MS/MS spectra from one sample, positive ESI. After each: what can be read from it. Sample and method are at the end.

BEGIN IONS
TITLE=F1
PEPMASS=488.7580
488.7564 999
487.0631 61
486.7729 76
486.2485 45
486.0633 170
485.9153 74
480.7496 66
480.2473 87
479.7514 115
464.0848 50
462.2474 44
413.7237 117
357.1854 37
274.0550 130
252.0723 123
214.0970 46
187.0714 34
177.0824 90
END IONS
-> Neutral losses: C2H5NO2 to 413.7237. No confident formula. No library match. RT = 95 s

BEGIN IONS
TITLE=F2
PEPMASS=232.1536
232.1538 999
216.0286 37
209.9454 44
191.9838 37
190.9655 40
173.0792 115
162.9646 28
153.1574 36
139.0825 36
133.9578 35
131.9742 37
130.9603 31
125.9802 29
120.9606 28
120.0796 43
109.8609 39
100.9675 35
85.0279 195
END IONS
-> Tentative composition C11H22NO4+. RT = 91 s

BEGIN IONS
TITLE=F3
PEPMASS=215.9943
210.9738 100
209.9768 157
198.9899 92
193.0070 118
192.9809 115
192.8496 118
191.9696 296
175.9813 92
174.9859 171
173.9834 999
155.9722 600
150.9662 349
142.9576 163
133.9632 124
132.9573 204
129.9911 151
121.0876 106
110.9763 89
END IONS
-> Reads as inorganic or metal-containing ion. Confidence 0.80. RT = 92 s

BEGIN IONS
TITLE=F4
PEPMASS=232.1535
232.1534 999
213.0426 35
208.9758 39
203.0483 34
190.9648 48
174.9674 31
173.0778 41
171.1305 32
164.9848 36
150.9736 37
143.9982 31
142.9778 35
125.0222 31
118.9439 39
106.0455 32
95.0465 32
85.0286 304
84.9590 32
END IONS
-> Tentative composition C11H22NO4+. RT = 92 s

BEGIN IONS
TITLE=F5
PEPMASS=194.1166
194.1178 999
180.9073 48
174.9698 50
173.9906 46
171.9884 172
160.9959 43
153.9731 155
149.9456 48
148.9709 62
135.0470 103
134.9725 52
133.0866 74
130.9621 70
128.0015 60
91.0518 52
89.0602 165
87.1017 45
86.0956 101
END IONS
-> Tentative composition C11H16NO2+. This scan alone may not settle the call. RT = 96 s

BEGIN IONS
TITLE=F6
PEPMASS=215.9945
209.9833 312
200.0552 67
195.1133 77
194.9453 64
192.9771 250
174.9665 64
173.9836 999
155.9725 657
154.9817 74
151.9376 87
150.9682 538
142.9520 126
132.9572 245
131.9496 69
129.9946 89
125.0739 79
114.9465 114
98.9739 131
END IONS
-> Reads as inorganic or metal-containing ion. Confidence 0.80. RT = 91 s

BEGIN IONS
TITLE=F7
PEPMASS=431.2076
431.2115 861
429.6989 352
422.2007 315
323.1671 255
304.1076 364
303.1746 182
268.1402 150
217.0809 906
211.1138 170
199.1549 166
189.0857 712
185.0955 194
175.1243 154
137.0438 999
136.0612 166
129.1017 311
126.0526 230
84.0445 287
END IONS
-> Fragments with one fitting formula: 84.0445 C4H6NO+. Commonly read as 84.0445 (glutamate or glutamine fragment), though other structures fit. No confident formula. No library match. RT = 95 s

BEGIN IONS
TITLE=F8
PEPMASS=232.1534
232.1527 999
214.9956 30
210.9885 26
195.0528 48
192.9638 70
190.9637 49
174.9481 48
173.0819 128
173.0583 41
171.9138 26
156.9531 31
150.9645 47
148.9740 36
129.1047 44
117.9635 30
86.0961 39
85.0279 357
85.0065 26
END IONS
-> The ion is C11H22NO4+. RT = 93 s

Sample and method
Species: Mus musculus
Instrument: maXis
Title: CalTech murine model autism study
